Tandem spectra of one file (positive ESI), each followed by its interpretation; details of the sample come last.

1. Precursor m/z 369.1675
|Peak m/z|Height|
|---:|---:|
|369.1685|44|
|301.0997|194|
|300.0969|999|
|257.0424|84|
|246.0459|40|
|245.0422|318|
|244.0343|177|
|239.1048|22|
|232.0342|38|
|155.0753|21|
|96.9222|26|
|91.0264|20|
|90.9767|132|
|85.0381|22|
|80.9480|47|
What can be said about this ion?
Best ion formula, uncertain: C20H26NaO5+. RT 5.1 min.

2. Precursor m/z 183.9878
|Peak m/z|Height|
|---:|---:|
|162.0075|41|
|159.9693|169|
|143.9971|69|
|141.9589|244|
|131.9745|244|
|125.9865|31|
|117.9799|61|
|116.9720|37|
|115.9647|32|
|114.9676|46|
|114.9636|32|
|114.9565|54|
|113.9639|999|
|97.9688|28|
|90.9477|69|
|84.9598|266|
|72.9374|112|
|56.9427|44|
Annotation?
Likely inorganic or metal-containing ion. RT 1.1 min.

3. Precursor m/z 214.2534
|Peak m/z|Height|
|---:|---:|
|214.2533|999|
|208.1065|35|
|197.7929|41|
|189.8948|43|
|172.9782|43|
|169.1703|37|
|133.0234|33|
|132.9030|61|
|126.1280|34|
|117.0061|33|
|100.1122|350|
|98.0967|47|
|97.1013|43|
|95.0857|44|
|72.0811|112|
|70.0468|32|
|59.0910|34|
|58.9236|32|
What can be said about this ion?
C14H32N+; most likely C14H31N as [M+H]+. No structure assigned. RT 4.5 min.
Possible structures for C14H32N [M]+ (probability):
tributyl(ethyl)azanium, CCCC[N+](CC)(CCCC)CCCC 0.14
dibutyl(dipropyl)azanium, CCCC[N+](CCC)(CCC)CCCC 0.06
butyl-ethyl-pentyl-propylazanium, CCCCC[N+](CC)(CCC)CCCC 0.05
none of these 0.75

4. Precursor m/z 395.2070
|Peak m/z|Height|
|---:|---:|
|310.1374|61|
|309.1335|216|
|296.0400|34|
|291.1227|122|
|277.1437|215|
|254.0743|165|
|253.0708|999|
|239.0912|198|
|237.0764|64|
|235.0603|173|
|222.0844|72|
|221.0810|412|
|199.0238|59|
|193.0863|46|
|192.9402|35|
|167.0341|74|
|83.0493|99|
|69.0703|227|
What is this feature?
Best ion formula, uncertain: C21H31O7+. RT 3.9 min.

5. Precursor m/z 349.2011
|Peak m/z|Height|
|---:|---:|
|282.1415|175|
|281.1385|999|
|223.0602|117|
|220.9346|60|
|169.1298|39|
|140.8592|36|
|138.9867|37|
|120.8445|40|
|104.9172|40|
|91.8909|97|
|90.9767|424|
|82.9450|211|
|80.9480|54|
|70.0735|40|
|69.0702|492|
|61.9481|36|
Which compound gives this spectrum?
Best ion formula, uncertain: C20H29O5+. RT 5.4 min.

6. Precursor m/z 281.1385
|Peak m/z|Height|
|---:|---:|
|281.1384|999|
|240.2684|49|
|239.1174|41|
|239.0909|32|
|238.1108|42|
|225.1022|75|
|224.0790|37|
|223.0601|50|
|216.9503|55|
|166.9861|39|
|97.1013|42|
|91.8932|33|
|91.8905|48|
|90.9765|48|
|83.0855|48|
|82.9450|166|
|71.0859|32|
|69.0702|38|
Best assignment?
Best ion formula, uncertain: C15H21O5+. This spectrum alone may not be enough to confirm it. RT 5.4 min.

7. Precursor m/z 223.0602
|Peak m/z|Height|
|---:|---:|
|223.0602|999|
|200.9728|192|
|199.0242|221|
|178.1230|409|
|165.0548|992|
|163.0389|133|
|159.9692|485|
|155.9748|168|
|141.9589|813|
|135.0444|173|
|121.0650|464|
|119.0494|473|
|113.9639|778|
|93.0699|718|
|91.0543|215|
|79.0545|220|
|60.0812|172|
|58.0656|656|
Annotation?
Best ion formula, uncertain: C11H11O5+. RT 5.1 min.

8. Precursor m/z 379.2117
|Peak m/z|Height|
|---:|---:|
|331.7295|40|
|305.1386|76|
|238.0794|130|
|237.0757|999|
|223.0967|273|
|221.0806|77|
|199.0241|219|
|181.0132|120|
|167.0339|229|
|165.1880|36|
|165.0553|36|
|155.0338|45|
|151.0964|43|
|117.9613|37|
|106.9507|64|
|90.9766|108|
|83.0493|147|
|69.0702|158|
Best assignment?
Best ion formula, uncertain: C21H31O6+. RT 5.1 min.
Possible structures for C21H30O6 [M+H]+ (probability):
CC(C)=CCC1=C2OC(C(C)(C)O)CC2(O)C(=O)C(C(=O)CC(C)C)=C1O 0.11
none of these 0.89

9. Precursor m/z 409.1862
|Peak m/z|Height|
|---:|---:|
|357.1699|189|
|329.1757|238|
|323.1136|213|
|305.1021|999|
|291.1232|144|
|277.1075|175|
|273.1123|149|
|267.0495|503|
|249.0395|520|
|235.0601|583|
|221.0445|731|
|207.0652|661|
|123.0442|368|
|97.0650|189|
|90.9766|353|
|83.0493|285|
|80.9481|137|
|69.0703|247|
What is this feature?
C21H29O8+; most likely C21H28O8 as [M+H]+. No structure assigned. RT 3.9 min.

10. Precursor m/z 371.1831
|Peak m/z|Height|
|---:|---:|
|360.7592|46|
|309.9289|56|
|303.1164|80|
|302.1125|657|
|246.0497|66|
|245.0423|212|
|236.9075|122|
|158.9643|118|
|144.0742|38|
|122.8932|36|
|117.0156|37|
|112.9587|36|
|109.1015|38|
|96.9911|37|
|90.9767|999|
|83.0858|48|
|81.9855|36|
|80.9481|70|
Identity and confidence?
Best ion formula, uncertain: C20H28NaO5+. Some main peaks are unassigned, so the spectrum may be mixed. RT 5.4 min.

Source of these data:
Organism or sample type: Homo sapiens
MS platform: Q Exactive
Material: serum
Title: U19 T1000 Serum Untargeted Metabolomics
Keywords: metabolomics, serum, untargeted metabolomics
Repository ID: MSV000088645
